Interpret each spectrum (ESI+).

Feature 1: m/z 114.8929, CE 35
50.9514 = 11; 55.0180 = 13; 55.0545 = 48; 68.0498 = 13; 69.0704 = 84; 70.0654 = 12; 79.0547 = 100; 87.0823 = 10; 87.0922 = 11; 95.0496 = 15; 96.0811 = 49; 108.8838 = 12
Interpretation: No confident match or formula. The spectrum may be mixed. Observed at 19.5 min.

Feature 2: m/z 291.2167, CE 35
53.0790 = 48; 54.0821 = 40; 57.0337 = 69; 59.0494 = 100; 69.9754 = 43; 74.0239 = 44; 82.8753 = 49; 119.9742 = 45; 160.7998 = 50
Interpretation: Fragments: 59.0494 C3H7O+, 57.0337 C3H5O+. Best ion formula, uncertain: C15H31O5+. Some main peaks are unassigned, so the spectrum may be mixed. Observed at 19.6 min.

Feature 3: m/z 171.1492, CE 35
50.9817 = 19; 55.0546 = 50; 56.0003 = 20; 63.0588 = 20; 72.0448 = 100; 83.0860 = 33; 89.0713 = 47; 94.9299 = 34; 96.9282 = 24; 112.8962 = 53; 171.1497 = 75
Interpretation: Tentatively 3-Cyclohexyl-1,1-dimethylurea, CN(C)C(=O)NC1CCCCC1 (C9H18N2O, [M+H]+). Observed at 19.6 min.
Possible structures for C9H18N2O [M+H]+ (probability): 3-Cyclohexyl-1,1-dimethylurea, CN(C)C(=O)NC1CCCCC1: 0.59; N,N,4,4,6-pentamethyl-5,6-dihydro-1,3-oxazin-2-amine, CC1CC(C)(C)N=C(N(C)C)O1: 0.05; other: 0.36

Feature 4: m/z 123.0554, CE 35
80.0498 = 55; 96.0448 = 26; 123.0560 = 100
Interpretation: [M+H]+ of C6H6N2O; a weak lead is Nicotinamide, NC(=O)c1cccnc1 or something close to it. Likely class: Pyridines and derivatives. Observed at 19.6 min.
Possible structures for C6H6N2O [M+H]+ (probability): Nicotinamide, NC(=O)c1cccnc1: 0.44; Isonicotinamide, NC(=O)c1ccncc1: 0.08; other: 0.48

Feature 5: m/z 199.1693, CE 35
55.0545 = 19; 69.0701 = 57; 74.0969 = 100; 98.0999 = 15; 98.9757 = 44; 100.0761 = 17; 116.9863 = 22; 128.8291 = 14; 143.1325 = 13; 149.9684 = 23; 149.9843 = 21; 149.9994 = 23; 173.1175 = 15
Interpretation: Assigned ions: 69.0701 C5H9+, 55.0545 C4H7+. Ion C12H23O2+, likely [M+H]+ of C12H22O2; structure open. Some main peaks are unassigned, so the spectrum may be mixed. The spectrum may be mixed. Observed at 19.6 min.

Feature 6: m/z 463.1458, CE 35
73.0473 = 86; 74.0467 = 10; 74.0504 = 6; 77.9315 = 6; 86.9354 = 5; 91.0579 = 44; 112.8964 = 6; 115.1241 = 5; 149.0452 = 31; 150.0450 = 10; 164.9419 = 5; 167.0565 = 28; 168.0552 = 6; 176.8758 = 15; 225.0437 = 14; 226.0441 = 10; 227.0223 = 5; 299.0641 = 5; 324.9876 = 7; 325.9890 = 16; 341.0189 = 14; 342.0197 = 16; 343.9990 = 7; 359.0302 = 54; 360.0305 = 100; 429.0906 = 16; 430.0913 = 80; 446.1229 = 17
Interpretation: Reads as siloxane background ion. Observed at 19.6 min.

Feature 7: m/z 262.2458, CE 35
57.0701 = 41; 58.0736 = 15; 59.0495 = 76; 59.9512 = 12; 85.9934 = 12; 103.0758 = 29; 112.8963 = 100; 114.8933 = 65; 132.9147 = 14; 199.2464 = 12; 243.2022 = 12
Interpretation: Composition C15H33O3+; not identified further. What was isolated is the M+1 isotope of that ion. Observed at 19.6 min.

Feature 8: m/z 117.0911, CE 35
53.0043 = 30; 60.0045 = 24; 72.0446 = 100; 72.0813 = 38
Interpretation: Ion C6H13O2+, likely [M+H]+ of C6H12O2; structure open. Some main peaks are unassigned, so the spectrum may be mixed. Observed at 19.6 min.

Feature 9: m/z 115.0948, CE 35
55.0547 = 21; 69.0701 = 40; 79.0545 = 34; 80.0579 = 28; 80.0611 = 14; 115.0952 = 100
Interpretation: Composition C6H12NO+; not identified further. What was isolated is the M+1 isotope of that ion. The spectrum may be mixed. Observed at 19.6 min.

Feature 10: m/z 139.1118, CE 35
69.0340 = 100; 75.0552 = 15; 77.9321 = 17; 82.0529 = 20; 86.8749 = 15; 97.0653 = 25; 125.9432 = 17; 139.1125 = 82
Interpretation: Ion C9H15O+, likely [M+H]+ of C9H14O; structure open. This scan alone may not settle the call. Observed at 19.6 min.
Possible structures for C9H14O [M+H]+ (probability): Isophorone, CC1=CC(=O)CC(C)(C)C1: 0.24; Nona-2,5-dien-4-one, CC=CC(=O)C=CCCC: 0.04; 6-methylocta-2,5-dien-4-one, CC=CC(=O)C=C(C)CC: 0.04; other: 0.68

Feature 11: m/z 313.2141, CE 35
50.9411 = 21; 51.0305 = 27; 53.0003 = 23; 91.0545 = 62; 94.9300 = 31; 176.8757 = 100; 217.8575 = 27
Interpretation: Composition C16H34KO3+; not identified further. This ion alone may not settle the call. Some main peaks are unassigned, so the spectrum may be mixed. Observed at 19.6 min.

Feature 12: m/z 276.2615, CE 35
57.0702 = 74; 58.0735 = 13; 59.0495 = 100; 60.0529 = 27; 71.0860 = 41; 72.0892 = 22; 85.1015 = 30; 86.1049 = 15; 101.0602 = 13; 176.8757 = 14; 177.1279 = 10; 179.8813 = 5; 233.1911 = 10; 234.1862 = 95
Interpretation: Ion C16H35O3+, likely [M+H]+ of C16H34O3; structure open. What was isolated is the M+1 isotope of that ion. Observed at 19.6 min.

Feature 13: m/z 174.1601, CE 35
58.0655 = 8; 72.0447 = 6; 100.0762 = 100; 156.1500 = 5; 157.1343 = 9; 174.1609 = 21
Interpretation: Peaks explained: 157.1343 C8H17N2O+, 100.0762 C5H10NO+, 72.0447 C3H6NO+, 58.0655 C3H8N+. Tentatively N-[3-(3-aminopropylamino)propyl]acetamide, CC(=O)NCCCNCCCN (C8H19N3O, [M+H]+). Likely class: Carboxylic acids and derivatives. Observed at 19.6 min.
Possible structures for C8H19N3O [M+H]+ (probability): N-[3-(3-aminopropylamino)propyl]acetamide, CC(=O)NCCCNCCCN: 0.52; other: 0.48

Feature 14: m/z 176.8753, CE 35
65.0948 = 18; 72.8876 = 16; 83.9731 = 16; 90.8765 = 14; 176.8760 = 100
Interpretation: Reads as inorganic or metal-containing ion. Observed at 19.6 min.

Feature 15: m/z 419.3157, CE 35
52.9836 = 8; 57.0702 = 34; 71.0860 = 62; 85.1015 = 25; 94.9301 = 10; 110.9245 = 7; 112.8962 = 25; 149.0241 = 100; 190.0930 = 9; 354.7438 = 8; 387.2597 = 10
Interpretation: Formula candidates: C26H43O4+ 0.74. Assuming C26H43O4+: main product ions: 149.0241 C8H5O3+, 71.0860 C5H11+, 57.0702 C4H9+. Observed at 19.6 min.

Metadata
Species: Vibrio cholerae
Instrument: Thermo Fusion Orbitrap
Material: bacterial cells
Method: hilic pos
Strain: N16961 background
Sample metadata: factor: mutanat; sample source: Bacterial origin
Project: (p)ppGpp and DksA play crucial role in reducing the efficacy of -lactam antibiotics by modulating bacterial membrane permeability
